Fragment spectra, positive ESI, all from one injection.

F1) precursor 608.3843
# Big peaks (over 50%)
133.0853 [C6H13O3+]
# Mid-size peaks (10 to 50%)
177.1114 [C8H17O4+]
# Small peaks (up to 10%)
95.0848 97.0642 99.0434 101.0596 113.0588 117.0901 123.0803 131.0697 [C6H11O3+] 175.0957 296.3293 352.3938 383.1438 440.2057 496.2814 590.6550
What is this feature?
[M+NH4]+ of C26H54O14; best candidate, uncertain: HO-PEG13-OH, OCCOCCOCCOCCOCCOCCOCCOCCOCCOCCOCCOCCOCCO. Class: Organooxygen compounds. RT 205 s.
Structure candidates for C26H54O14 [M+NH4]+, most likely first: HO-PEG13-OH, OCCOCCOCCOCCOCCOCCOCCOCCOCCOCCOCCOCCOCCO (60%); other (40%)

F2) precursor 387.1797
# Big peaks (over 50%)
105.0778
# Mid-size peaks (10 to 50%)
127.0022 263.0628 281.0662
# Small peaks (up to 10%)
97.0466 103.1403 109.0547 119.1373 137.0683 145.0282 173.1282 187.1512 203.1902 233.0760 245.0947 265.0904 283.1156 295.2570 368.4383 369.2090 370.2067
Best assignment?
Tentative composition C22H27O6+. This scan alone may not settle the call. Much of the strong signal is not assigned to this ion. RT 202 s.

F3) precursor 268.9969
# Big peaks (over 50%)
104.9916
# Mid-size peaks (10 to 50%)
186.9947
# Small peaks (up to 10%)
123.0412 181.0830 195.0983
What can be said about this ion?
Probably not a sample metabolite as such: salt cluster ion, C6H9O6Na4+. This scan alone may not settle the call. RT 228 s.

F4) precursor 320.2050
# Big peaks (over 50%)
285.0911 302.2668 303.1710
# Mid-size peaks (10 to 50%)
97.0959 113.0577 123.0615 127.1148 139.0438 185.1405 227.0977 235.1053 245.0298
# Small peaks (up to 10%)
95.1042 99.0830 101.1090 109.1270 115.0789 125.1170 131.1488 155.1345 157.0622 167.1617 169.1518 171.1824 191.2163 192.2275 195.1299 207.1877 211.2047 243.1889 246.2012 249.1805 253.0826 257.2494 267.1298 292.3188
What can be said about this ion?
Tentative composition C15H30NO6+. This scan alone may not settle the call. Much of the strong signal is not assigned to this ion. RT 197 s.

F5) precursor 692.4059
# Big peaks (over 50%)
133.0854 [C6H13O3+]
# Mid-size peaks (10 to 50%)
99.0435 [C5H7O2+] 103.0383 [C4H7O3+] 111.0435 [C6H7O2+] 131.0699 [C6H11O3+] 155.0697 [C8H11O3+] 173.0802 [C8H13O4+] 177.1114 [C8H17O4+]
# Small peaks (up to 10%)
95.0484 97.0642 [C6H9O+] 101.0591 [C5H9O2+] 109.0643 [C7H9O+] 111.0800 113.0591 [C6H9O2+] 115.0748 [C6H11O2+] 123.0800 [C8H11O+] 125.0593 [C7H9O2+] 129.0541 [C6H9O3+] 137.0591 [C8H9O2+] 151.0960 157.0851 165.0906 175.0958 [C8H15O4+] 185.1165 [C10H17O3+] 195.1216 [C8H19O5+] 199.0959 [C10H15O4+] 215.1270 [C11H19O4+] 217.1058 239.1484 243.1214 [C12H19O5+] 247.2054 [C17H27O+] 261.1319 [C12H21O6+] 287.1474 [C14H23O6+] 291.2306 [C19H31O2+] 305.1588 331.1744
Identity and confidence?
Tentative composition C30H62NO16+. RT 195 s.

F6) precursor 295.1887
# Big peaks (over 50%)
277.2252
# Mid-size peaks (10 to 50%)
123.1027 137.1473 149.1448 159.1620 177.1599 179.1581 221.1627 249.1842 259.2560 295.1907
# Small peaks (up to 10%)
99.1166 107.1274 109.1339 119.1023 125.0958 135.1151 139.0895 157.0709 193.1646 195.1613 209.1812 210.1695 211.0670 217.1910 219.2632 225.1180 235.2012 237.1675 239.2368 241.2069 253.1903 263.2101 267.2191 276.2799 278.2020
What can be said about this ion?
Tentative composition C17H27O4+. RT 217 s.

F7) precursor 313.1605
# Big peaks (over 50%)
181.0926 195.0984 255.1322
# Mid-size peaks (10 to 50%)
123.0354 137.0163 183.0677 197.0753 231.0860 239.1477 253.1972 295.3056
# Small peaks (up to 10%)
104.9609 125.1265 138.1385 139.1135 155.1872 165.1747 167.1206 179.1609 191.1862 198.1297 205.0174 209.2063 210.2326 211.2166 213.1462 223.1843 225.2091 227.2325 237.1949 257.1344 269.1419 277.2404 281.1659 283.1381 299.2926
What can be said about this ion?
Tentative composition C14H26NaO6+. This scan alone may not settle the call. Much of the strong signal is not assigned to this ion. RT 228 s.

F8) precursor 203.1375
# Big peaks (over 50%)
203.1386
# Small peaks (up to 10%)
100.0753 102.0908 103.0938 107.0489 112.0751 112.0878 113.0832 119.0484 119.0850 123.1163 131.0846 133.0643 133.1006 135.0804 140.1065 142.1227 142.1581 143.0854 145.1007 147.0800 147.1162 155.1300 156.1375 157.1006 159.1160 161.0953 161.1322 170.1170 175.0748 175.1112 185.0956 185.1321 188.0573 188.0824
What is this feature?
Mass differences fit C3H9NO2 to 112.0751. Small ions: 170.1170 C9H16NO2+, 156.1375 C9H18NO+, 142.1227 C8H16NO+, 140.1065 C8H14NO+, 112.0751 C6H10NO+, 102.0908 C5H12NO+, 100.0753 C5H10NO+. RT 214 s.

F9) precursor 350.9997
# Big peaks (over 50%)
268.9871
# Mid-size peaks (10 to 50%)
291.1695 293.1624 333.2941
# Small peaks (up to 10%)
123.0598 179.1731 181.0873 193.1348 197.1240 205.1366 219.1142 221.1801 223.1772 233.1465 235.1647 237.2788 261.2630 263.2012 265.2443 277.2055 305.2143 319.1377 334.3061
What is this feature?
Probably not a sample metabolite as such: salt cluster ion, C8H12O8Na5+. This scan alone may not settle the call. RT 231 s.

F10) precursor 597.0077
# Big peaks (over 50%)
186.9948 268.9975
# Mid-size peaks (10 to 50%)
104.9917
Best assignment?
Probably not a sample metabolite as such: salt cluster ion, C14H21O14Na8+. RT 231 s.

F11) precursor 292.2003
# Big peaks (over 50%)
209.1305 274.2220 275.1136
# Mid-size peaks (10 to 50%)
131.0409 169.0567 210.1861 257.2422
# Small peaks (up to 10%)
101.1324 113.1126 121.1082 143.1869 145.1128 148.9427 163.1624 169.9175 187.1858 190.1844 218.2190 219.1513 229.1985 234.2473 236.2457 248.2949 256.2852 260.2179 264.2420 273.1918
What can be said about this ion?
Composition C16H26N3O2+; not identified further. This scan alone may not settle the call. RT 210 s.

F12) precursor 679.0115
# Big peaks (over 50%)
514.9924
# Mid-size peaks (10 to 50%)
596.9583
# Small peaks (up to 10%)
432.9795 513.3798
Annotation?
Reads as inorganic or metal-containing ion. This scan alone may not settle the call. RT 231 s.

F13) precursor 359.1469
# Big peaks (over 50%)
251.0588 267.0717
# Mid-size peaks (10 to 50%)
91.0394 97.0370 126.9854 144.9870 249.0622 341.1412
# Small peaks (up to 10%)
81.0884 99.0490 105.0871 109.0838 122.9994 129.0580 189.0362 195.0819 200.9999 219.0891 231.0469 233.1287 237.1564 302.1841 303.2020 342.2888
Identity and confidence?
Tentative composition C20H23O6+. Much of the strong signal is not assigned to this ion. RT 207 s.

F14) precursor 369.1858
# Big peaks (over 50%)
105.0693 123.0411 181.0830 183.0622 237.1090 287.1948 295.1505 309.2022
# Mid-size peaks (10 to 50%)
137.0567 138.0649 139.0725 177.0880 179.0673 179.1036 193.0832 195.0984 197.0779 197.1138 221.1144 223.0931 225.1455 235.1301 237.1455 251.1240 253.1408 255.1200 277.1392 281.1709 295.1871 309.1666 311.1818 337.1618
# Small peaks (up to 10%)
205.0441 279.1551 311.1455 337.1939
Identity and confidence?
Mass differences fit C2H4O2 to 309.1666, C2H2O3 to 295.1871, C5H8O4 to 237.1455. Small ions: 138.0649 C6H8N3O+, 105.0693 C8H9+. Ranked ion formulas (unconfirmed): C15H25N6O5+ 0.16; C17H30NaO7+ 0.08. RT 229 s.

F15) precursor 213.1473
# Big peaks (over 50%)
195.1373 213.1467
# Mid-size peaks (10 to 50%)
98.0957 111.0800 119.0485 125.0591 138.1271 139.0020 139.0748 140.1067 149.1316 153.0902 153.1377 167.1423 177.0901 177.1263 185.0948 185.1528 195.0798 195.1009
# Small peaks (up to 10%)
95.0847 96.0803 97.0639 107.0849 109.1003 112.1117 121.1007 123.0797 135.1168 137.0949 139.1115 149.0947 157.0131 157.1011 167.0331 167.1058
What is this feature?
Tentative composition C12H21O3+. This scan alone may not settle the call. RT 216 s.

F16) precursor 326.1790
# Big peaks (over 50%)
309.1540 [C13H25O8+ (loss of NH3)]
# Mid-size peaks (10 to 50%)
133.0076 221.1034 [C12H15NO3+•] 308.3604 326.1751
# Small peaks (up to 10%)
89.0601 177.1004 207.1679 243.1477 280.2131 281.2047 294.2396 307.2859 311.2242
Annotation?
Composition C13H28NO8+; not identified further. This scan alone may not settle the call. RT 211 s.

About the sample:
Species: Homo sapiens
MS platform: LTQ Orbitrap Velos
Study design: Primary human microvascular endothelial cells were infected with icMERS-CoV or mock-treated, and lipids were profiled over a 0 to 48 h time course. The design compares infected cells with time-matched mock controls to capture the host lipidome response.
This injection: extract: MPLEx chloroform phase (lipids); treatment: mock infection; time: 48 h; method: lipidomics, positive mode, HSS T3 column, LTQ Orbitrap Velos; material: primary human microvascular endothelial cells
Title: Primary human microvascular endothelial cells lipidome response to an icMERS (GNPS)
